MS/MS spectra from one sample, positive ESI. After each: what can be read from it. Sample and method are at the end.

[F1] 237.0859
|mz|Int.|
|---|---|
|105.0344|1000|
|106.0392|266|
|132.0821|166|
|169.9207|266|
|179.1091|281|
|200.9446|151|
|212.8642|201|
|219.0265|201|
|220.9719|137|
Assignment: Tentative formulas, best first: C11H13N2O4+ (score 0.44, explains 42%). RT 163 s.

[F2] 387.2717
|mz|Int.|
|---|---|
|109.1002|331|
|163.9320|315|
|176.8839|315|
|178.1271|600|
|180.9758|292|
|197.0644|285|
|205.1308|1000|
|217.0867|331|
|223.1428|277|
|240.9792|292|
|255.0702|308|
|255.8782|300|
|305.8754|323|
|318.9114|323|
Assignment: Composition C20H36N4NaO2+; not identified further. This scan alone may not settle the call. Some main peaks are unassigned, so the spectrum may be mixed. RT 230 s.

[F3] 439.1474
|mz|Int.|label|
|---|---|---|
|128.0442|174||
|133.0629|185|C4H9N2O3+|
|150.8119|170||
|189.0564|1000|C11H9O3+|
|190.0609|337||
|191.0583|178||
|191.1158|170||
|197.9791|204||
|205.1361|159|C12H17N2O+|
|217.0480|278||
|218.0643|182|C8H12NO6+|
|333.1305|159||
|419.1477|193||
|437.2473|211||
Assignment: [M+H]+ of C23H22N2O7; a weak lead is Cc1c(CC(=O)NCC(=O)NC(Cc2ccccc2)C(=O)O)c(=O)oc2cc(O)ccc12 or something close to it. Likely class: Carboxylic acids and derivatives. RT 231 s.
Structure candidates for C23H22N2O7 [M+H]+, most likely first: 0.52 Cc1c(CC(=O)NCC(=O)NC(Cc2ccccc2)C(=O)O)c(=O)oc2cc(O)ccc12; 0.48 something else

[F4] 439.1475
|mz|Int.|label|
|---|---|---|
|97.0679|101||
|117.0116|96||
|121.0854|98|C5H13O3+|
|127.0551|115|C10H7+|
|131.0478|98|C9H7O+|
|144.0863|113||
|161.0625|130||
|189.0543|1000|C11H9O3+|
|190.0633|182||
|217.0489|110|C12H9O4+|
|223.0178|137||
|288.1844|161||
|322.3752|96||
|375.1232|96||
Assignment: [M+H]+ of C23H22N2O7; a weak lead is Cc1c(CC(=O)NCC(=O)NC(Cc2ccccc2)C(=O)O)c(=O)oc2cc(O)ccc12 or something close to it. Likely class: Carboxylic acids and derivatives. RT 233 s.
Structure candidates for C23H22N2O7 [M+H]+, most likely first: 0.52 Cc1c(CC(=O)NCC(=O)NC(Cc2ccccc2)C(=O)O)c(=O)oc2cc(O)ccc12; 0.48 something else

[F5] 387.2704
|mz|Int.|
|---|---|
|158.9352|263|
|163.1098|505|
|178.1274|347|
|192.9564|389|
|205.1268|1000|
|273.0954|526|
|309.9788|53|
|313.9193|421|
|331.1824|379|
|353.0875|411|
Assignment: Composition C20H36N4NaO2+; not identified further. This scan alone may not settle the call. Some main peaks are unassigned, so the spectrum may be mixed. RT 233 s.

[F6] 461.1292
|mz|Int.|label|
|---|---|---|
|173.9998|248|C3H5NNaO6+|
|257.0573|409||
|260.9168|215||
|262.8654|289||
|268.0537|221||
|278.2238|201||
|313.9193|168||
|314.0661|1000||
|314.9569|181||
|315.0683|335||
|376.1608|228||
|400.6732|195||
|413.2560|255||
|415.2530|215||
Assignment: [M+Na]+ of C23H22N2O7; a weak lead is Cc1c(CC(=O)NCC(=O)NC(Cc2ccccc2)C(=O)O)c(=O)oc2cc(O)ccc12 or something close to it. This ion alone may not settle the call. RT 233 s.

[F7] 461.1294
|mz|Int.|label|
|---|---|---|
|134.0958|213||
|182.1558|137||
|227.0756|130||
|239.0390|134||
|257.0450|159||
|294.1517|184|C19H20NO2+|
|313.0863|184||
|314.0652|1000||
|315.0679|307||
|317.8958|191||
|366.0054|119||
|374.8385|159||
|389.1331|181||
|461.1239|285||
Assignment: [M+Na]+ of C23H22N2O7; a weak lead is Cc1c(CC(=O)NCC(=O)NC(Cc2ccccc2)C(=O)O)c(=O)oc2cc(O)ccc12 or something close to it. This ion alone may not settle the call. RT 234 s.

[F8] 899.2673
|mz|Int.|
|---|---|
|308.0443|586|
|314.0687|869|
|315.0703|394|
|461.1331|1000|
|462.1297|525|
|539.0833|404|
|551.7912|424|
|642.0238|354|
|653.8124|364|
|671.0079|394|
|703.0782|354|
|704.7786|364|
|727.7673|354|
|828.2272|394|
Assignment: C46H44N4NaO14+; most likely C23H22N2O7 as [2M+Na]+. No structure assigned. This ion alone may not settle the call. RT 242 s.

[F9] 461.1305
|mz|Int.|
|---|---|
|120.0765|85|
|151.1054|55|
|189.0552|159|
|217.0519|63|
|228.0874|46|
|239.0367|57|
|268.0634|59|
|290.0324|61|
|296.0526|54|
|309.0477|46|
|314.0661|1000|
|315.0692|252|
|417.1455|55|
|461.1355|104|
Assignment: Tentative formulas, best first: C20H21N4O9+ (score 0.11, explains 89%). RT 246 s.

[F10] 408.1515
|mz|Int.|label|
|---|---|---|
|116.0715|489|C5H10NO2+ (*N1CCCC1C(=O)O)|
|130.8386|381||
|146.0216|482||
|147.0281|425|C5H7O5+|
|163.0513|338|C8H7N2O2+ (*n1c(O)nc2ccccc2c1=O)|
|183.0623|396||
|242.9516|281||
|255.0260|259||
|265.0996|1000||
|266.1008|360||
|267.1069|331||
|308.0971|338||
|341.2392|317||
|346.7220|360||
Assignment: Likely O=C(O)C1CCCN1C(=O)C(Cc1ccccc1)n1c(O)nc2ccccc2c1=O (C22H21N3O5, [M+H]+). RT 249 s.
Structure candidates for C22H21N3O5 [M+H]+, most likely first: 0.72 O=C(O)C1CCCN1C(=O)C(Cc1ccccc1)n1c(O)nc2ccccc2c1=O; 0.28 something else

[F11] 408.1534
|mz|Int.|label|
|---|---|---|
|119.0726|329||
|127.8890|315||
|146.0258|665||
|147.0281|245||
|156.9495|217||
|162.8789|385||
|163.0441|266||
|211.0823|294||
|220.0972|259|C12H14NO3+|
|259.0336|336|C12H7N2O5+|
|265.0974|1000|C16H13N2O2+ (*C(Cc1ccccc1)n1c(O)nc2ccccc2c1=O)|
|266.0939|350|C15H12N3O2+|
|267.1134|343|C16H15N2O2+ (*C(Cc1ccccc1)n1c(O)nc2ccccc2c1=O)|
|299.1877|231||
Assignment: Likely O=C(O)C1CCCN1C(=O)C(Cc1ccccc1)n1c(O)nc2ccccc2c1=O (C22H21N3O5, [M+H]+). RT 250 s.
Structure candidates for C22H21N3O5 [M+H]+, most likely first: 0.71 O=C(O)C1CCCN1C(=O)C(Cc1ccccc1)n1c(O)nc2ccccc2c1=O; 0.29 something else

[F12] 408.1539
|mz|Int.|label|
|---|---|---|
|103.0527|635|C8H7+|
|116.0680|202||
|146.0224|303||
|147.0304|216|C5H7O5+|
|163.0511|452|C8H7N2O2+ (*n1c(O)nc2ccccc2c1=O)|
|201.1704|226||
|205.0392|207||
|230.9337|216||
|265.0981|1000|C16H13N2O2+ (*C(Cc1ccccc1)n1c(O)nc2ccccc2c1=O)|
|267.0904|207|C19H11N2+|
|267.1197|216|C21H15+|
|293.0876|221||
|353.1290|207||
|354.6529|298||
Assignment: Likely O=C(O)C1CCCN1C(=O)C(Cc1ccccc1)n1c(O)nc2ccccc2c1=O (C22H21N3O5, [M+H]+). Likely class: Carboxylic acids and derivatives. RT 251 s.
Structure candidates for C22H21N3O5 [M+H]+, most likely first: 0.72 O=C(O)C1CCCN1C(=O)C(Cc1ccccc1)n1c(O)nc2ccccc2c1=O; 0.28 something else

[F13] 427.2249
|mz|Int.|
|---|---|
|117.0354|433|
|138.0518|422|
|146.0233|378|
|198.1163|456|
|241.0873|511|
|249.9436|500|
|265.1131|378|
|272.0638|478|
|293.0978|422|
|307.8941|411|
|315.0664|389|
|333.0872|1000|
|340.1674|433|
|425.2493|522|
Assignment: Composition C24H31N2O5+; not identified further. This scan alone may not settle the call. Some main peaks are unassigned, so the spectrum may be mixed. RT 253 s.

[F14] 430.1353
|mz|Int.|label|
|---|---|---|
|138.0568|561|C7H8NO2+|
|158.0632|583||
|229.0182|406||
|247.0976|385||
|250.9639|549||
|255.0255|561|C12H8NaO5+|
|268.8821|406||
|283.0952|428||
|301.1699|561||
|315.0768|461||
|316.0811|428||
|333.0847|1000||
|344.1357|517|C19H19N3NaO2+ (loss of C3H2O3)|
|361.0377|583||
Assignment: Likely O=C(O)C1CCCN1C(=O)C(Cc1ccccc1)n1c(O)nc2ccccc2c1=O (C22H21N3O5, [M+Na]+). Likely class: Carboxylic acids and derivatives. This ion alone may not settle the call. RT 254 s.

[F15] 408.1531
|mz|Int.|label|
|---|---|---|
|102.9891|360||
|146.0237|1000||
|150.9975|333||
|158.9326|297||
|206.9099|631||
|216.1374|360||
|244.9373|324||
|259.0458|432||
|265.0941|847||
|266.1038|748|C13H16NO5+|
|293.0838|297|C18H13O4+|
|323.0794|441||
|323.2118|469||
|341.2544|387||
Assignment: Likely O=C(O)C1CCCN1C(=O)C(Cc1ccccc1)n1c(O)nc2ccccc2c1=O (C22H21N3O5, [M+H]+). RT 256 s.
Structure candidates for C22H21N3O5 [M+H]+, most likely first: 0.70 O=C(O)C1CCCN1C(=O)C(Cc1ccccc1)n1c(O)nc2ccccc2c1=O; 0.30 something else

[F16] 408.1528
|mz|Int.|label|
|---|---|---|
|104.0585|233||
|113.9512|328||
|116.0685|259||
|120.0823|228|C8H10N+|
|130.9431|317||
|146.0215|228||
|163.0540|249|C13H7+|
|204.0827|233|C15H10N+|
|209.0945|317||
|217.0984|370|C12H13N2O2+|
|265.0993|730||
|266.1012|1000|C13H16NO5+|
|287.2292|296||
|341.2289|243||
Assignment: [M+H]+ of C22H21N3O5; best candidate, uncertain: O=C(O)C1CCCN1C(=O)C(Cc1ccccc1)n1c(O)nc2ccccc2c1=O. This scan alone may not settle the call. RT 260 s.
Structure candidates for C22H21N3O5 [M+H]+, most likely first: 0.66 O=C(O)C1CCCN1C(=O)C(Cc1ccccc1)n1c(O)nc2ccccc2c1=O; 0.34 something else

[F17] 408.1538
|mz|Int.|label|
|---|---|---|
|103.0563|307|C8H7+|
|132.0822|273|C9H10N+|
|134.0981|244|C9H12N+|
|137.0761|330||
|146.0278|949||
|159.1814|256||
|162.0316|244||
|163.0543|591|C13H7+|
|165.1630|244||
|180.9812|312||
|204.0772|278|C10H10N3O2+|
|265.0992|1000||
|266.1017|341||
|391.2168|284||
Assignment: Likely O=C(O)C1CCCN1C(=O)C(Cc1ccccc1)n1c(O)nc2ccccc2c1=O (C22H21N3O5, [M+H]+). Likely class: Carboxylic acids and derivatives. RT 261 s.
Structure candidates for C22H21N3O5 [M+H]+, most likely first: 0.72 O=C(O)C1CCCN1C(=O)C(Cc1ccccc1)n1c(O)nc2ccccc2c1=O; 0.28 something else

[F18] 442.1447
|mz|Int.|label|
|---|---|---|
|103.0530|242|C8H7+|
|104.0565|90||
|146.0233|505||
|163.0501|222|C8H7N2O2+|
|175.0412|94||
|222.0946|96||
|228.0213|96||
|247.0886|218||
|261.0811|90|C11H17O5S+|
|265.0974|1000|C16H13N2O2+|
|266.1020|150||
|267.0987|150||
|293.0962|124||
|318.9968|130||
Assignment: [M+H]+ of C22H23N3O5S; best candidate, uncertain: CSCCC(NC(=O)C(Cc1ccccc1)n1c(O)nc2ccccc2c1=O)C(=O)O. Likely class: Carboxylic acids and derivatives. RT 271 s.
Structure candidates for C22H23N3O5S [M+H]+, most likely first: 0.68 CSCCC(NC(=O)C(Cc1ccccc1)n1c(O)nc2ccccc2c1=O)C(=O)O; 0.32 something else

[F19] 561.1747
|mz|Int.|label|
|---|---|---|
|138.0502|114||
|172.0412|173||
|185.0276|116||
|265.1034|230||
|269.0991|120||
|315.0700|188||
|333.0860|226||
|334.0866|116||
|418.1181|344||
|419.1363|103||
|464.1285|769||
|465.1272|226||
|533.1807|125|C26H30N4NaO5S+ (loss of CO)|
|561.1783|1000|C27H30N4NaO6S+ precursor|
Assignment: [M+Na]+ of C27H30N4O6S; a weak lead is CSCCC(NC(=O)C(Cc1ccccc1)n1c(=O)[nH]c2ccccc2c1=O)C(=O)N1CCCC1C(=O)O or something close to it. RT 273 s.
Structure candidates for C27H30N4O6S [M+Na]+, most likely first: 0.52 CSCCC(NC(=O)C(Cc1ccccc1)n1c(=O)[nH]c2ccccc2c1=O)C(=O)N1CCCC1C(=O)O; 0.05 CSCCC(NC(=O)C1CCCN1C(=O)C(Cc1ccccc1)n1c(O)nc2ccccc2c1=O)C(=O)O; 0.43 something else

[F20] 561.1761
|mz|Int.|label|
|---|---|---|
|138.0528|109||
|172.0395|106||
|265.0980|155||
|266.1014|81||
|315.0770|206||
|333.0876|303||
|334.0897|90||
|418.1217|175||
|419.1219|83||
|464.1264|741||
|465.1306|252||
|466.1284|187||
|533.1870|85|C26H30N4NaO5S+ (loss of CO)|
|561.1799|1000|C27H30N4NaO6S+ precursor|
Assignment: [M+Na]+ of C27H30N4O6S; a weak lead is CSCCC(NC(=O)C(Cc1ccccc1)n1c(=O)[nH]c2ccccc2c1=O)C(=O)N1CCCC1C(=O)O or something close to it. Likely class: Carboxylic acids and derivatives. RT 274 s.
Structure candidates for C27H30N4O6S [M+Na]+, most likely first: 0.68 CSCCC(NC(=O)C(Cc1ccccc1)n1c(=O)[nH]c2ccccc2c1=O)C(=O)N1CCCC1C(=O)O; 0.32 something else

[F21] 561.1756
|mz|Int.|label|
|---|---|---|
|172.0396|97||
|265.0992|250||
|266.0981|106||
|269.0920|84||
|315.0760|225||
|333.0850|403||
|334.0868|86||
|418.1218|213||
|419.1265|97||
|464.1267|860||
|465.1276|189||
|466.1259|106||
|533.1851|153|C26H30N4NaO5S+ (loss of CO)|
|561.1801|1000|C27H30N4NaO6S+ precursor|
Assignment: [M+Na]+ of C27H30N4O6S; a weak lead is CSCCC(NC(=O)C(Cc1ccccc1)n1c(=O)[nH]c2ccccc2c1=O)C(=O)N1CCCC1C(=O)O or something close to it. Likely class: Carboxylic acids and derivatives. RT 275 s.
Structure candidates for C27H30N4O6S [M+Na]+, most likely first: 0.69 CSCCC(NC(=O)C(Cc1ccccc1)n1c(=O)[nH]c2ccccc2c1=O)C(=O)N1CCCC1C(=O)O; 0.31 something else

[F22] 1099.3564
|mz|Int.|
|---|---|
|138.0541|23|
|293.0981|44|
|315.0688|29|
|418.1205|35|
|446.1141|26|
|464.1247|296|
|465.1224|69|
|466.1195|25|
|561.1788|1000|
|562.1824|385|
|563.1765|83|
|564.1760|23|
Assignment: Best ion formula, uncertain: C54H60N8NaO12S2+. This ion alone may not settle the call. Some main peaks are unassigned, so the spectrum may be mixed. RT 276 s.

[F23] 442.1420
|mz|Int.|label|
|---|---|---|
|103.0548|121|C8H7+|
|111.9312|52||
|146.0246|448||
|147.0286|50||
|163.0495|136|C8H7N2O2+ (*n1c(O)nc2ccccc2c1=O)|
|194.1500|46||
|222.0678|74||
|247.0851|60||
|248.0927|48|C13H14NO4+|
|265.0993|1000||
|266.1001|168||
|267.1057|64||
|275.0839|67||
|293.0977|56||
Assignment: Likely CSCCC(NC(=O)C(Cc1ccccc1)n1c(O)nc2ccccc2c1=O)C(=O)O (C22H23N3O5S, [M+H]+). Likely class: Carboxylic acids and derivatives. RT 276 s.
Structure candidates for C22H23N3O5S [M+H]+, most likely first: 0.71 CSCCC(NC(=O)C(Cc1ccccc1)n1c(O)nc2ccccc2c1=O)C(=O)O; 0.29 something else

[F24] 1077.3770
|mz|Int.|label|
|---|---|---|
|105.0572|48||
|116.0717|167|C5H10NO2+|
|122.9520|47||
|150.0673|44|C7H8N3O+|
|222.1272|45||
|247.1114|125||
|265.0991|561||
|266.1002|85||
|293.0933|1000||
|294.0970|167||
|295.0908|60||
|424.1379|278||
|425.1463|150||
|508.8991|43||
Assignment: C54H61N8O12S2+; most likely C27H30N4O6S as [2M+H]+. No structure assigned. This ion alone may not settle the call. RT 276 s.

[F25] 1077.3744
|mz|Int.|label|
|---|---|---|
|104.0535|46|C4H10NS+|
|106.0516|40|C3H8NO3+|
|116.0717|71|C5H10NO2+|
|247.1111|47||
|248.1166|31||
|265.0981|247||
|267.1055|33||
|293.0942|1000||
|294.0984|208||
|424.1348|196||
|425.1395|81||
|464.1168|27||
|561.1764|32||
|583.1760|33||
Assignment: Best ion formula, uncertain: C54H61N8O12S2+. This ion alone may not settle the call. RT 277 s.

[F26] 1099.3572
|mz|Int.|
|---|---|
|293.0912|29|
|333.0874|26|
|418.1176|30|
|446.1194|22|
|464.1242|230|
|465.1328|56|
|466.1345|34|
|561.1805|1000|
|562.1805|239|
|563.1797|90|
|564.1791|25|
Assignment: Composition C54H60N8NaO12S2+; not identified further. This ion alone may not settle the call. Some main peaks are unassigned, so the spectrum may be mixed. RT 278 s.

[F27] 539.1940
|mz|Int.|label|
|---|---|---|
|117.0720|180||
|124.9996|232|C4HN2O3+|
|230.9276|218||
|234.1477|190||
|247.0947|180||
|265.0949|1000||
|266.0995|313||
|293.0894|412||
|294.1043|232||
|358.4446|208||
|362.8175|223||
|419.2333|265||
|450.0115|313||
|537.4578|218||
Assignment: [M+H]+ of C27H30N4O6S; a weak lead is CSCCC(NC(=O)C(Cc1ccccc1)n1c(=O)[nH]c2ccccc2c1=O)C(=O)N1CCCC1C(=O)O or something close to it. RT 283 s.
Structure candidates for C27H30N4O6S [M+H]+, most likely first: 0.41 CSCCC(NC(=O)C(Cc1ccccc1)n1c(=O)[nH]c2ccccc2c1=O)C(=O)N1CCCC1C(=O)O; 0.13 CSCCC(NC(=O)C1CCCN1C(=O)C(Cc1ccccc1)n1c(O)nc2ccccc2c1=O)C(=O)O; 0.46 something else

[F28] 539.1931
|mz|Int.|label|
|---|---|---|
|105.0535|238||
|146.0206|234|C3H4N3O4+|
|148.0333|181||
|163.0551|194||
|170.0293|220||
|199.8595|181||
|223.1097|229||
|265.0154|198||
|265.0975|1000||
|266.0996|251||
|293.0934|361||
|396.0054|234||
|422.1309|242||
|443.1552|185||
Assignment: [M+H]+ of C27H30N4O6S; a weak lead is CSCCC(NC(=O)C(Cc1ccccc1)n1c(=O)[nH]c2ccccc2c1=O)C(=O)N1CCCC1C(=O)O or something close to it. Likely class: Carboxylic acids and derivatives. RT 284 s.
Structure candidates for C27H30N4O6S [M+H]+, most likely first: 0.43 CSCCC(NC(=O)C(Cc1ccccc1)n1c(=O)[nH]c2ccccc2c1=O)C(=O)N1CCCC1C(=O)O; 0.15 CSCCC(NC(=O)C1CCCN1C(=O)C(Cc1ccccc1)n1c(O)nc2ccccc2c1=O)C(=O)O; 0.42 something else

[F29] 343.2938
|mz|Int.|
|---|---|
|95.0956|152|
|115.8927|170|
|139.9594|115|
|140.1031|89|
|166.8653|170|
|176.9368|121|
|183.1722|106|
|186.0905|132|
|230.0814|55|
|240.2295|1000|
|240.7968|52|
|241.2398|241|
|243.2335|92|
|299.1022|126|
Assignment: Best ion formula, uncertain: C19H39N2O3+. Some main peaks are unassigned, so the spectrum may be mixed. RT 291 s.

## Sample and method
MS platform: maXis
Material: natural product library compound MLS000728624
Method: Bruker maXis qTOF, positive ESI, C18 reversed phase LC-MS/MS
Run type: standard
Study: NIH Natural Products Library
MassIVE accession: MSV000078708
